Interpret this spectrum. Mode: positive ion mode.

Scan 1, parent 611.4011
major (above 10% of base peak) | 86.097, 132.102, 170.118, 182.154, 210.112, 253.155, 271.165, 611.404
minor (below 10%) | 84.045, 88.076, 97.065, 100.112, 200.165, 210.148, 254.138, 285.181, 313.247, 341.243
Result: Small ions: 170.118 C9H16NO2+, 132.102 C6H14NO2+, 100.112 C6H14N+, 97.065 C6H9O+, 86.097 C5H12N+. Often a marker: 86.097 (leucine or isoleucine immonium); isomers are possible. Candidate ion formulas, none certain: C31H55N4O8+ (88% of fragment height). Retention 465 s.

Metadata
Source given for the study: environmental samples
MS platform: Q Exactive
Study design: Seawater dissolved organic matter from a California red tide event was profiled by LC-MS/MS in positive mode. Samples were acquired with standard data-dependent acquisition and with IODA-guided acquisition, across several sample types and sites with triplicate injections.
Method: IODA acquisition, positive mode
Material: seawater dissolved organic matter
Data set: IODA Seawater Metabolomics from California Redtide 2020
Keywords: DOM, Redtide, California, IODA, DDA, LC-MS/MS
